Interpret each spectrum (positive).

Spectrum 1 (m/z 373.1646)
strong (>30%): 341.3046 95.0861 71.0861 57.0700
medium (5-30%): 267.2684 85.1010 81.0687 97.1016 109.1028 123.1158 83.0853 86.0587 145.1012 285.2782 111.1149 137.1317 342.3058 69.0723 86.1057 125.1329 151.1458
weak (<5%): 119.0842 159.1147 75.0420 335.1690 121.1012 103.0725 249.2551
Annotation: By mass alone: 145.1012 C11H13+, 137.1317 C10H17+, 125.1329 C9H17+, 123.1158 C9H15+, 97.1016 C7H13+, 95.0861 C7H11+, 85.1010 C6H13+, 83.0853 C6H11+, 71.0861 C5H11+, 57.0700 C4H9+. tR 265 s.

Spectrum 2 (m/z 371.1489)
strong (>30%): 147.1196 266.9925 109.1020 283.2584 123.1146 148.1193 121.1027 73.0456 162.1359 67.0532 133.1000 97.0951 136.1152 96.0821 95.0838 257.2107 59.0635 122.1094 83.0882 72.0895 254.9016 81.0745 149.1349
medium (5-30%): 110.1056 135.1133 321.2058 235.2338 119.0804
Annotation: By mass alone: 133.1000 C10H13+, 119.0804 C4H11N2O2+. tR 479 s.

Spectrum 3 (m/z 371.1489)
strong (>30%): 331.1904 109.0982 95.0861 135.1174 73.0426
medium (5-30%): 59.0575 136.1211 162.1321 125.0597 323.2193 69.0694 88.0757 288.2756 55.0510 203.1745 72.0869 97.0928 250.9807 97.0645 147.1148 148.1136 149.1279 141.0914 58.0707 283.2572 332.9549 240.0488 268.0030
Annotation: By mass alone: 149.1279 C6H17N2O2+, 141.0914 C8H13O2+, 135.1174 C10H15+, 125.0597 C7H9O2+, 95.0861 C7H11+, 88.0757 C4H10NO+, 69.0694 C5H9+. tR 401 s.

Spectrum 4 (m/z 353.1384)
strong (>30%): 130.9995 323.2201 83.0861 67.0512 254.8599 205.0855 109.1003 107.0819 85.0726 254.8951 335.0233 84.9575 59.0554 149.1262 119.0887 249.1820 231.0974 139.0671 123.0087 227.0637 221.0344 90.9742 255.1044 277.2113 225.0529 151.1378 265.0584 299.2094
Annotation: Ion formula probably C21H21O5+. Some main peaks are unassigned, so the spectrum may be mixed. tR 407 s.

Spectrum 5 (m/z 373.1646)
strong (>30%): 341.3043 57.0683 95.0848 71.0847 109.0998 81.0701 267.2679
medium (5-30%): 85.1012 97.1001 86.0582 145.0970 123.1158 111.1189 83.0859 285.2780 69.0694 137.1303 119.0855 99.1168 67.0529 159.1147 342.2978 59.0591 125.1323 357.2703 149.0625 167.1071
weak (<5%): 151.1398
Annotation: By mass alone: 167.1071 C10H15O2+, 125.1323 C9H17+, 123.1158 C9H15+, 119.0855 C9H11+, 99.1168 C7H15+, 97.1001 C7H13+, 95.0848 C7H11+, 85.1012 C6H13+, 83.0859 C6H11+, 81.0701 C6H9+, 71.0847 C5H11+, 69.0694 C5H9+. tR 293 s.

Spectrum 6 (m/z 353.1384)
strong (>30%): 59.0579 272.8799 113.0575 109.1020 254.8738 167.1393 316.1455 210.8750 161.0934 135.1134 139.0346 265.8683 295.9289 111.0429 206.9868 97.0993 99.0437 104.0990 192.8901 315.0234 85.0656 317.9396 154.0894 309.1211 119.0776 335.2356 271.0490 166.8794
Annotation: Ion formula probably C21H21O5+. A better scan would help confirm this. Some main peaks are unassigned, so the spectrum may be mixed. tR 509 s.

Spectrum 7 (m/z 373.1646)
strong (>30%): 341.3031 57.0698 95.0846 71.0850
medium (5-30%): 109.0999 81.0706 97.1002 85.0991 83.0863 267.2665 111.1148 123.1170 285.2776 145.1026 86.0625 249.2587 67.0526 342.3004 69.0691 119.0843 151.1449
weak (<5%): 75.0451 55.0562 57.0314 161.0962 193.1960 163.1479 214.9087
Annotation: By mass alone: 123.1170 C9H15+, 97.1002 C7H13+, 95.0846 C7H11+, 83.0863 C6H11+, 81.0706 C6H9+, 71.0850 C5H11+, 69.0691 C5H9+, 57.0698 C4H9+. tR 459 s.

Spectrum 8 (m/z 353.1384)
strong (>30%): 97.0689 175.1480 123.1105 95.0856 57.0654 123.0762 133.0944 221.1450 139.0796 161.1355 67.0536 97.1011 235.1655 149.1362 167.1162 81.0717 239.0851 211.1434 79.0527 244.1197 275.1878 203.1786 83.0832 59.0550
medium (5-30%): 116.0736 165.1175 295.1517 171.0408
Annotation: By mass alone: 97.1011 C7H13+, 95.0856 C7H11+, 67.0536 C5H7+. tR 329 s.

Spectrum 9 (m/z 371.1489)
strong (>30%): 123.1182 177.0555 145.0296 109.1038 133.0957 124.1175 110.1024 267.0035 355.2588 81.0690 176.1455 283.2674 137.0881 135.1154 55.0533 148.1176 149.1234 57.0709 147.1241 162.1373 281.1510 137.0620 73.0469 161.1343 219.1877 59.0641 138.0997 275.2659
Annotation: Ion formula probably C21H23O6+. A better scan would help confirm this. Some main peaks are unassigned, so the spectrum may be mixed. tR 165 s.

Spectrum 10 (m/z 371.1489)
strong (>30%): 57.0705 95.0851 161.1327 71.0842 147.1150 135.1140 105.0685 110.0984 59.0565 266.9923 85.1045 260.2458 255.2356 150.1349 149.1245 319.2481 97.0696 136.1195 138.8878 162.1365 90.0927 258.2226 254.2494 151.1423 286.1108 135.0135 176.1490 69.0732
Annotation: Ion formula probably C21H23O6+. Some main peaks are unassigned, so the spectrum may be mixed. tR 236 s.

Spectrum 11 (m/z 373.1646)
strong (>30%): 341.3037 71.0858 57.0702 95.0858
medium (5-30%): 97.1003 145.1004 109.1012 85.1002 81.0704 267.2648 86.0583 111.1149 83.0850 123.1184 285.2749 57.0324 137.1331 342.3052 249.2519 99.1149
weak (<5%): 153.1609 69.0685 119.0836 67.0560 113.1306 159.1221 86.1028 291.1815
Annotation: By mass alone: 145.1004 C11H13+, 137.1331 C10H17+, 109.1012 C8H13+, 97.1003 C7H13+, 95.0858 C7H11+, 85.1002 C6H13+, 83.0850 C6H11+, 81.0704 C6H9+, 71.0858 C5H11+, 57.0702 C4H9+, 57.0324 C3H5O+. tR 219 s.

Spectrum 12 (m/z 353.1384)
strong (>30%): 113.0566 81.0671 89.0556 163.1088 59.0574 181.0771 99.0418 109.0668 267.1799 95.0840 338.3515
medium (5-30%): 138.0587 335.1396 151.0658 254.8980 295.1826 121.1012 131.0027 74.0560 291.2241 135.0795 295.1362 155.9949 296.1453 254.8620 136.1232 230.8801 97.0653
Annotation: By mass alone: 121.1012 C9H13+, 97.0653 C6H9O+. tR 372 s.

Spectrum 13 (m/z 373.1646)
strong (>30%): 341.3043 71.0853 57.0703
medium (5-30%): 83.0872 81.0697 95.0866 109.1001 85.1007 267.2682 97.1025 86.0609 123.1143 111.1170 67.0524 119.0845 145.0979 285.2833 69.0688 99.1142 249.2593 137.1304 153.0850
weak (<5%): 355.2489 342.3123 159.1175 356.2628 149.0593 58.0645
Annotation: By mass alone: 119.0845 C9H11+, 111.1170 C8H15+, 109.1001 C8H13+, 85.1007 C6H13+, 81.0697 C6H9+, 71.0853 C5H11+, 69.0688 C5H9+, 57.0703 C4H9+. tR 159 s.

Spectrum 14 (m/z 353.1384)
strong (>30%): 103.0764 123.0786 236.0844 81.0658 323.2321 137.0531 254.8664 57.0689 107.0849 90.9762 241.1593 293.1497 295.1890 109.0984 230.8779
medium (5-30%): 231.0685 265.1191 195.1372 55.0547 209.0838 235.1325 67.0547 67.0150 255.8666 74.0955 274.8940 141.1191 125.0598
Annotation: By mass alone: 125.0598 C7H9O2+, 107.0849 C8H11+, 74.0955 C4H12N+, 67.0547 C5H7+, 57.0689 C4H9+, 55.0547 C4H7+. tR 238 s.

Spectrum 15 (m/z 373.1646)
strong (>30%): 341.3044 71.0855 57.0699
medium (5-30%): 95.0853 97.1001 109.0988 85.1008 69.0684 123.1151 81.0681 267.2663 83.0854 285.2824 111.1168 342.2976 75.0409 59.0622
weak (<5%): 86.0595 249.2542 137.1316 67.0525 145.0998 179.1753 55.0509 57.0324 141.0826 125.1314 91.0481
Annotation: By mass alone: 111.1168 C8H15+, 97.1001 C7H13+, 95.0853 C7H11+, 85.1008 C6H13+, 83.0854 C6H11+, 71.0855 C5H11+, 57.0699 C4H9+. tR 367 s.

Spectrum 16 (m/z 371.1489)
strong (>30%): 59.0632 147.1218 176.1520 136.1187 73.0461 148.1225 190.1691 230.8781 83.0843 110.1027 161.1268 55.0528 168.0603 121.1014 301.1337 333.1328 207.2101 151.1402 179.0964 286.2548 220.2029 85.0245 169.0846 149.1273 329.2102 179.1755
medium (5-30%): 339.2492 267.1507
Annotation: By mass alone: 149.1273 C6H17N2O2+, 121.1014 C9H13+, 83.0843 C6H11+. tR 352 s.

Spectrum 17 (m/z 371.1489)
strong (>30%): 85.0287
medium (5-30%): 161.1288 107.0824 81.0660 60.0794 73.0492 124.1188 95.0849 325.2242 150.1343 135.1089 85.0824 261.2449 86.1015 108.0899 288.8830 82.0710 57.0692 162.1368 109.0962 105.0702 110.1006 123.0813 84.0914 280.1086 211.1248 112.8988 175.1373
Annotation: By mass alone: 105.0702 C8H9+, 95.0849 C7H11+, 85.0287 C4H5O2+, 57.0692 C4H9+. Commonly read as 85.0287 (the acylcarnitine marker), though other structures fit. tR 538 s.

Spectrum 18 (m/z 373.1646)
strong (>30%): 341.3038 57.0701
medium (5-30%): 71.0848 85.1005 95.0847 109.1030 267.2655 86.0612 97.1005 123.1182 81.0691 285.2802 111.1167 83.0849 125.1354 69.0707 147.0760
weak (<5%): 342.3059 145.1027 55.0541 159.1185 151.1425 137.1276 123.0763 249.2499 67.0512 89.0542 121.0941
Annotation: Ion formula probably C19H26NaO6+. This spectrum alone may not be enough to confirm it. Some main peaks are unassigned, so the spectrum may be mixed. tR 501 s.

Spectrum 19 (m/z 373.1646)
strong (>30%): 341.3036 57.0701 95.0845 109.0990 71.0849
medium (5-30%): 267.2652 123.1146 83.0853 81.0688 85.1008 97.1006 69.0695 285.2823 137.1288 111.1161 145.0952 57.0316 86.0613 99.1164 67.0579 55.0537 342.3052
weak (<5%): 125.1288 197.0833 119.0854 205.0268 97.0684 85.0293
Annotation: By mass alone: 111.1161 C8H15+, 99.1164 C7H15+, 97.1006 C7H13+, 95.0845 C7H11+, 85.1008 C6H13+, 83.0853 C6H11+, 81.0688 C6H9+, 71.0849 C5H11+, 69.0695 C5H9+, 57.0701 C4H9+, 55.0537 C4H7+. tR 342 s.

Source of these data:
Organism or sample type: Homo sapiens
Instrument: 6520 Quadrupole Time-of-Flight LC/MS
Study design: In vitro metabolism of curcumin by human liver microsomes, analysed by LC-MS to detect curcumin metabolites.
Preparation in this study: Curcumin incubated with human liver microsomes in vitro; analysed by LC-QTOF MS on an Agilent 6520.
This injection: treatment: curcumin; material: human liver microsomes; setting: in vitro incubation
Title: curcumin metabolite by human liver microsomes in vitro
